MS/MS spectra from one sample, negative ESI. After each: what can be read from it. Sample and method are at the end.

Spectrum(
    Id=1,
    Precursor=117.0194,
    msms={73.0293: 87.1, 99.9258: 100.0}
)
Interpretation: Precursor loses CO2 to 73.0293. Likely Succinic acid, O=C(O)CCC(=O)O (C4H6O4, [M-H]-).

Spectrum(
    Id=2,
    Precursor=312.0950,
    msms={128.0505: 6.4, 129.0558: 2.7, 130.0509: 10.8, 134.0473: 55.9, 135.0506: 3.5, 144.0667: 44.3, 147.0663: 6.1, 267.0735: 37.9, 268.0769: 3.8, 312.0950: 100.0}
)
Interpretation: Precursor loses CH3NO to 267.0735. Fragment formulas: 267.0735 C10H11N4O5-, 147.0663 C6H11O4-, 144.0667 C6H10NO3-, 134.0473 C5H4N5-, 130.0509 C5H8NO3-, 128.0505 C9H6N-. Likely Adenosine, Nc1ncnc2c1ncn2C1OC(CO)C(O)C1O (C10H13N5O4, [M+HCOO]-).
Ranked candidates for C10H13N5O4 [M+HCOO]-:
  Adenosine, Nc1ncnc2c1ncn2C1OC(CO)C(O)C1O (72%)
  something else (28%)

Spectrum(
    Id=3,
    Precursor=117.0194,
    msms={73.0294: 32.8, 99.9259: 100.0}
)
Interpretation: Precursor loses CO2 to 73.0294. Likely formula C4H6O4 ([M-H]-, ion C4H5O4-).

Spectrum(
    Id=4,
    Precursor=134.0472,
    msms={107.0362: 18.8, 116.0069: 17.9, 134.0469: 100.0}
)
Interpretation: Precursor loses HCN to 107.0362. Likely Adenine, Nc1nc[nH]c2ncnc1-2 (C5H5N5, [M-H]-). A better scan would help confirm this.
Ranked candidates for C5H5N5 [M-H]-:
  Adenine, Nc1nc[nH]c2ncnc1-2 (88%)
  something else (12%)

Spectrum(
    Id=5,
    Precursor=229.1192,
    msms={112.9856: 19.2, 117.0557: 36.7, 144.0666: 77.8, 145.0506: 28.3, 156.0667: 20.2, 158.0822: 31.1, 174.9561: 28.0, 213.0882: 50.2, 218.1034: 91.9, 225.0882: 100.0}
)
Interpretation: Best ion formula, uncertain: C10H17N2O4-. A better scan would help confirm this.

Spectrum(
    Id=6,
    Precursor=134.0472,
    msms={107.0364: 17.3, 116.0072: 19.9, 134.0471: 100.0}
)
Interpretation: Precursor loses HCN to 107.0364. The ion is C5H4N5-. A better scan would help confirm this.

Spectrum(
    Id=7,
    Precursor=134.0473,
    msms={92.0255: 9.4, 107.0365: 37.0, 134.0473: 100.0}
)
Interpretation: Precursor loses HCN to 107.0365. Fragment formulas: 107.0365 C4H3N4-, 92.0255 C4H2N3-. The ion is C5H4N5-. Possibly formed in the source.

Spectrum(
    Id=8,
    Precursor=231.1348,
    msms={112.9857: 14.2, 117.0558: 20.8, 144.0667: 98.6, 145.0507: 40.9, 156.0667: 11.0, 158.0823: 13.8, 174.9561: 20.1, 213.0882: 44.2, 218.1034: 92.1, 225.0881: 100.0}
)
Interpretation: Assigned ions: 158.0823 C7H12NO3-, 145.0507 C6H9O4-, 144.0667 C6H10NO3-, 117.0558 C5H9O3-. Best ion formula, uncertain: C10H19N2O4-. Some main peaks are unassigned, so the spectrum may be mixed.

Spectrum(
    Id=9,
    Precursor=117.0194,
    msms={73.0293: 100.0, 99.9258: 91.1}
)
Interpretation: Precursor loses CO2 to 73.0293. Likely Succinic acid, O=C(O)CCC(=O)O (C4H6O4, [M-H]-).
Ranked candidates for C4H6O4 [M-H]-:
  Succinic acid, O=C(O)CCC(=O)O (75%)
  something else (25%)

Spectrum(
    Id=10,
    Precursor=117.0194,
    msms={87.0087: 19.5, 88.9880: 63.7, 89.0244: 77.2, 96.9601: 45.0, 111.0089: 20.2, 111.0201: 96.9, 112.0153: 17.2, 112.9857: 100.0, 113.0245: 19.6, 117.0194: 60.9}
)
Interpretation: Precursor loses CO to 89.0244, C2H4 to 88.9880, CH2O to 87.0087. Fragments: 89.0244 C3H5O3-, 88.9880 C2HO4-, 87.0087 C3H3O3-. Likely formula C4H6O4 ([M-H]-, ion C4H5O4-). Some main peaks are unassigned, so the spectrum may be mixed.

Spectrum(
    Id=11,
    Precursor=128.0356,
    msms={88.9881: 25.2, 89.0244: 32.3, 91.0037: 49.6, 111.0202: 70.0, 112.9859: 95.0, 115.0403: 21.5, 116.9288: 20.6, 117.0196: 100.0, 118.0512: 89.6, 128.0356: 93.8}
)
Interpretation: Formula: undetermined. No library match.

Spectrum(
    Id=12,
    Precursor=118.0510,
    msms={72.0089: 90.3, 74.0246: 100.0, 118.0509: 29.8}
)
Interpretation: Precursor loses C2H6O to 72.0089. Best structure, with high confidence: threonine, CC(O)C(N)C(=O)O (C4H9NO3, [M-H]-). Likely class: Carboxylic acids and derivatives.
Ranked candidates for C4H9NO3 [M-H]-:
  threonine, CC(O)C(N)C(=O)O (93%)
  something else (7%)

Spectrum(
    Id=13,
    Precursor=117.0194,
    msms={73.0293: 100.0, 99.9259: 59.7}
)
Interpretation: Precursor loses CO2 to 73.0293. Likely Succinic acid, O=C(O)CCC(=O)O (C4H6O4, [M-H]-).
Ranked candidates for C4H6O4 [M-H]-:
  Succinic acid, O=C(O)CCC(=O)O (75%)
  something else (25%)

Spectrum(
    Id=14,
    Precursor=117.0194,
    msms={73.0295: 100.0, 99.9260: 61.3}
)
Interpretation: Precursor loses CO2 to 73.0295. Likely Succinic acid, O=C(O)CCC(=O)O (C4H6O4, [M-H]-).
Ranked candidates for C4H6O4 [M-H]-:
  Succinic acid, O=C(O)CCC(=O)O (75%)
  something else (25%)

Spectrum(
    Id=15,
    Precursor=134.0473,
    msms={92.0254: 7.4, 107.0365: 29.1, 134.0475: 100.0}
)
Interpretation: Precursor loses HCN to 107.0365. Fragment formulas: 107.0365 C4H3N4-, 92.0254 C4H2N3-. The ion is C5H4N5-. Possibly formed in the source.

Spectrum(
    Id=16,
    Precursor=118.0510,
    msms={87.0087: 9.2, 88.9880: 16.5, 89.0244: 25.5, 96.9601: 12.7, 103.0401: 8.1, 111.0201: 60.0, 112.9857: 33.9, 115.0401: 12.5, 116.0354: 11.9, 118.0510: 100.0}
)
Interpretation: Precursor loses CH5N to 87.0087. Assigned ions: 89.0244 C3H5O3-, 87.0087 C3H3O3-. Likely formula C4H9NO3 ([M-H]-, ion C4H8NO3-).

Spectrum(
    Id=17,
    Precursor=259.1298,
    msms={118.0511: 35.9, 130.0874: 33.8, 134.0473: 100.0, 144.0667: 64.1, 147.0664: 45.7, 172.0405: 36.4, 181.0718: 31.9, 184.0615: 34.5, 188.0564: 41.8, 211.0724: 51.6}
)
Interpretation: Precursor loses C5H7NO3 to 130.0874. Low-mass fragments fit 147.0664 C6H11O4-, 144.0667 C6H10NO3-, 134.0473 C5H4N5-, 130.0874 C6H12NO2-, 118.0511 C4H8NO3-. Commonly read as 134.0473 (deprotonated adenine), though other structures fit. Formula: undetermined. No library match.

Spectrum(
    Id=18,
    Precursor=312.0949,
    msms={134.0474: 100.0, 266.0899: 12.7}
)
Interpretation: Precursor loses CH2O2 to 266.0899. Assigned ions: 266.0899 C10H12N5O4-, 134.0474 C5H4N5-. The ion is C11H14N5O6-. Likely class: Purine nucleosides.

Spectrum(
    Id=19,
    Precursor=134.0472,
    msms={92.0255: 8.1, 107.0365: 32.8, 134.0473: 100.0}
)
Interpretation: Precursor loses HCN to 107.0365. Main product ions: 107.0365 C4H3N4-, 92.0255 C4H2N3-. The ion is C5H4N5-. Possibly formed in the source.

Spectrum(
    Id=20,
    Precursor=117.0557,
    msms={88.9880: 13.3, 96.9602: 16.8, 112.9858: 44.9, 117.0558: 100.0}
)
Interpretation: Best ion formula, uncertain: C5H9O3-.

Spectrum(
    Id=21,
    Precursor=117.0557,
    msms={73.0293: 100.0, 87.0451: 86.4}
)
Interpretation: Precursor loses CH2O to 87.0451. Fragment formulas: 87.0451 C4H7O2-, 73.0293 C3H5O2-. The ion is C5H9O3-.

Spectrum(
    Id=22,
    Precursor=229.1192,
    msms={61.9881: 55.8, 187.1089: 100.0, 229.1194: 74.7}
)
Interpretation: Precursor loses C2H2O to 187.1089. Best ion formula, uncertain: C10H17N2O4-. Likely class: Carboxylic acids and derivatives.

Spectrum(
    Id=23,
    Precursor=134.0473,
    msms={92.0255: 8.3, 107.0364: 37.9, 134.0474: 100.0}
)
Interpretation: Precursor loses HCN to 107.0364. Peaks explained: 107.0364 C4H3N4-, 92.0255 C4H2N3-. The ion is C5H4N5-. Possibly formed in the source.

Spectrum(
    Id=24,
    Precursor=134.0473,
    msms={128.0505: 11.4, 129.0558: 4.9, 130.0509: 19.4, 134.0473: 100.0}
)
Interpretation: The ion is C5H4N5-. A better scan would help confirm this.

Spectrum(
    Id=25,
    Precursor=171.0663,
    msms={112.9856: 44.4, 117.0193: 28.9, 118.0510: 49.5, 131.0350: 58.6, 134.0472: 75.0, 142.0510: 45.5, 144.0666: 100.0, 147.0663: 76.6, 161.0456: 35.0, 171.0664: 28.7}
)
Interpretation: Low-mass fragments fit 142.0510 C6H8NO3-, 131.0350 C5H7O4-, 117.0193 C4H5O4-. Formula: undetermined. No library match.

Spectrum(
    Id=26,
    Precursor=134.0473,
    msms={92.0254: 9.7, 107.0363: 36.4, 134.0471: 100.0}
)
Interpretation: Precursor loses HCN to 107.0363. The ion is C5H4N5-. Possibly formed in the source.

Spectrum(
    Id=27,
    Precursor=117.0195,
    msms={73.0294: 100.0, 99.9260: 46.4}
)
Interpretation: Precursor loses CO2 to 73.0294. The ion is C4H5O4-. Possibly formed in the source.

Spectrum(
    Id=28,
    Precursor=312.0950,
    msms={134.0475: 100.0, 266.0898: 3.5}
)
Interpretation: Likely Adenosine, Nc1ncnc2c1ncn2C1OC(CO)C(O)C1O (C10H13N5O4, [M+HCOO]-). Likely class: Purine nucleosides.
Ranked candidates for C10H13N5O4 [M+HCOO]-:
  Adenosine, Nc1ncnc2c1ncn2C1OC(CO)C(O)C1O (82%)
  something else (18%)

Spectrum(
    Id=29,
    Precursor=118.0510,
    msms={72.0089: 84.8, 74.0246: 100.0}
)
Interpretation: Precursor loses C2H6O to 72.0089. Peaks explained: 74.0246 C2H4NO2-, 72.0089 C2H2NO2-. Best structure, with high confidence: threonine, CC(O)C(N)C(=O)O (C4H9NO3, [M-H]-). Likely class: Carboxylic acids and derivatives.
Ranked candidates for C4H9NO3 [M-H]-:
  threonine, CC(O)C(N)C(=O)O (93%)
  something else (7%)

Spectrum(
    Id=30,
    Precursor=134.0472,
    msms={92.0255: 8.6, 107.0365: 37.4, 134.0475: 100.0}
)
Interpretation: Precursor loses HCN to 107.0365. Assigned ions: 107.0365 C4H3N4-, 92.0255 C4H2N3-. The ion is C5H4N5-. Possibly formed in the source.
